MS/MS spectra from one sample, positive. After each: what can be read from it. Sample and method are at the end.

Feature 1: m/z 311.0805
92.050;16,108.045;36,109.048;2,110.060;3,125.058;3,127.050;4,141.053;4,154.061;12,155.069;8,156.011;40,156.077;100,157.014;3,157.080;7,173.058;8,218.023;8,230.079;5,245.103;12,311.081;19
Likely Sulfadimethoxine, COc1cc(NS(=O)(=O)c2ccc(N)cc2)nc(OC)n1 (C12H14N4O4S, [M+H]+). Class: Benzene and substituted derivatives. Confidence 0.79. Observed at 263 s.
Peaks:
92.050: C6H6N+
108.045: C6H6NO+
127.050: C5H7N2O2+ (C7H8N2O2S lost)
154.061: C6H8N3O2+ (C6H7NO2S lost)
156.011: C6H6NO2S+ (C6H9N3O2 lost)
156.077: C6H10N3O2+ (C6H5NO2S lost)
218.023: C6H8N3O4S+ (C6H7N lost)
245.103: C12H13N4O2+ (H2O2S lost)
311.081: C12H15N4O4S+ (precursor)
Structure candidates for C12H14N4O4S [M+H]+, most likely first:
Sulfadimethoxine, COc1cc(NS(=O)(=O)c2ccc(N)cc2)nc(OC)n1 (79%)
sulphamoprine, COc1cc(OC)nc(NS(=O)(=O)c2ccc(N)cc2)n1 (9%)
Sulfadoxine, COc1ncnc(NS(=O)(=O)c2ccc(N)cc2)c1OC (5%)
something else (7%)

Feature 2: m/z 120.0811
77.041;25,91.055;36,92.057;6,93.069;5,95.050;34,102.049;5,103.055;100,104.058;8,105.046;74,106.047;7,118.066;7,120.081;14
Composition C8H10N+; not identified further. This scan alone may not settle the call. Observed at 31 s.

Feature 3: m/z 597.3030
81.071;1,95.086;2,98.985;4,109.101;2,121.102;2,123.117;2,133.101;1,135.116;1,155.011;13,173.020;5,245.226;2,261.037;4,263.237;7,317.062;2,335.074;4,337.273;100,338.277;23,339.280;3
Tentatively the lipid LPI 18:2 (C27H49O12P, [M+H]+). Confidence 0.67. Observed at 394 s.
Peaks:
155.011: C3H8O5P+
173.020: C3H10O6P+
261.037: C6H14O9P+
263.237: C18H31O+
335.074: C9H20O11P+
337.273: C21H37O3+

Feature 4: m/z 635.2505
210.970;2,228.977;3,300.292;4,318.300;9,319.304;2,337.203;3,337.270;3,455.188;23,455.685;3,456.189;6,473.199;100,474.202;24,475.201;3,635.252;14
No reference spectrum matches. Formula: undetermined. Mass differences fit C6H10O5 to 473.199, C6H12O6 to 455.188. Observed at 398 s.

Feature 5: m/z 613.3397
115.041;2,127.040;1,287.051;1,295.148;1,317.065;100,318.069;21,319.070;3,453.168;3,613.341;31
Likely HO-PEG13-OH, OCCOCCOCCOCCOCCOCCOCCOCCOCCOCCOCCOCCOCCO (C26H54O14, [M+Na]+). Another ion of the same compound would help confirm this. Confidence 0.78. Observed at 236 s.

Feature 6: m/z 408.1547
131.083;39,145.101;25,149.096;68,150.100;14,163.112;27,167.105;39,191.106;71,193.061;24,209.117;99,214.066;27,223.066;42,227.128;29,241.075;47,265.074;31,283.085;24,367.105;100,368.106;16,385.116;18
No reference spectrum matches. Formula: undetermined. By mass alone: 149.096 C10H13O+, 145.101 C11H13+. Observed at 192 s.

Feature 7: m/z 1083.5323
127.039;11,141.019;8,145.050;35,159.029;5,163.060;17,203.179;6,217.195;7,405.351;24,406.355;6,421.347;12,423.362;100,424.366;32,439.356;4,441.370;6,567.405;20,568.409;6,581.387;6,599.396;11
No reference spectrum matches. Formula: undetermined. By mass alone: 163.060 C6H11O5+, 159.029 C6H7O5+, 145.050 C6H9O4+, 141.019 C6H5O4+. Observed at 359 s.

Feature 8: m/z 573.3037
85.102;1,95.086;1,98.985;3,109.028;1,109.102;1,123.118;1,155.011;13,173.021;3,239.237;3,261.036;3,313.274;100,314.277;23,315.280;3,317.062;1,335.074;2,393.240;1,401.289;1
Probably LPI 16:0, C25H49O12P, as [M+H]+. Confidence 0.90. Observed at 407 s.
Peaks:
155.011: C3H8O5P+
313.274: C19H37O3+

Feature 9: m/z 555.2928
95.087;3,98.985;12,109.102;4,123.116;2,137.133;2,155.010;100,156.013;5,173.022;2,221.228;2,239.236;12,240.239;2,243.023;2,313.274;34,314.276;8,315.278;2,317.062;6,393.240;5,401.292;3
Probably LPI 16:0, C25H49O12P, as [M+H-H2O]+. Confidence 0.73. Observed at 406 s.
Peaks:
98.985: H4O4P+
155.010: C3H8O5P+
313.274: C19H37O3+
393.240: C19H38O6P+ (C6H10O5 lost)

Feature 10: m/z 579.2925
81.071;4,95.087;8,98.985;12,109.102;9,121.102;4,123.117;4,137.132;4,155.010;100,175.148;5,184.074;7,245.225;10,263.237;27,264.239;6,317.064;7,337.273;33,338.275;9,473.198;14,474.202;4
Best ion formula, uncertain: C27H48O11P+. Confidence 0.55. Observed at 394 s.
Peaks:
98.985: H4O4P+
109.102: C8H13+
121.102: C9H13+
123.117: C9H15+
137.132: C10H17+
155.010: C3H8O5P+
175.148: C13H19+
263.237: C18H31O+
317.064: C9H18O10P+

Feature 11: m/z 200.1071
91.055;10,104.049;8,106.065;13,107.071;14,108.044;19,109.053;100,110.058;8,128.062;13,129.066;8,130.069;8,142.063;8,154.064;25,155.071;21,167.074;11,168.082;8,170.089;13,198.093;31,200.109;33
C13H14NO+; most likely C13H13NO as [M+H]+. No structure assigned. Class: Benzene and substituted derivatives. This scan alone may not settle the call. Confidence 0.93. Observed at 338 s.
Peaks:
104.049: C7H6N+ (C6H8O lost)
106.065: C7H8N+ (C6H6O lost)
108.044: C6H6NO+ (C7H8 lost)
109.053: C6H7NO+•
128.062: C10H8+•
200.109: C13H14NO+ (precursor)

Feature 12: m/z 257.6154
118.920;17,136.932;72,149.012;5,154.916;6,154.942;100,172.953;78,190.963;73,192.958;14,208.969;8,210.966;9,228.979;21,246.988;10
Reads as inorganic or metal-containing ion. Confidence 0.80. Observed at 390 s.

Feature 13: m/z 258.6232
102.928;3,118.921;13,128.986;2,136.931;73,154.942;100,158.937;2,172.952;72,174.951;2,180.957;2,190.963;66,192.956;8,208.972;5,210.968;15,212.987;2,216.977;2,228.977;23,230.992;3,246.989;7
Reads as inorganic or metal-containing ion. Confidence 0.80. Observed at 407 s.

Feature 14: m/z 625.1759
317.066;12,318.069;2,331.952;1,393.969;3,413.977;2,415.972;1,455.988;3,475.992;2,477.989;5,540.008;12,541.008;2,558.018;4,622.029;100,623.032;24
Composition C28H33O16+; not identified further. Much of the strong signal is not assigned to this ion. Observed at 242 s.

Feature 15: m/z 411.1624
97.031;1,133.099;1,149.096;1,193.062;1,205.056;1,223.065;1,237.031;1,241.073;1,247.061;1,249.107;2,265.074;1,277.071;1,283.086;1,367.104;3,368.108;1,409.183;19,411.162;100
Composition C18H28NaO9+; not identified further. This scan alone may not settle the call. Observed at 192 s.

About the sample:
Source given for the study: food metagenome
Mass spectrometer: maXis
Preparation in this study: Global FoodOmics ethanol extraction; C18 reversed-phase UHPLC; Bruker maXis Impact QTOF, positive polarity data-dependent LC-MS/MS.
Extract: ethanol
Setting: food
Material: baby lima beans
Food type: Lima_beans_dry_cooked_NS_as_to_fat_added_in_cooking
Method: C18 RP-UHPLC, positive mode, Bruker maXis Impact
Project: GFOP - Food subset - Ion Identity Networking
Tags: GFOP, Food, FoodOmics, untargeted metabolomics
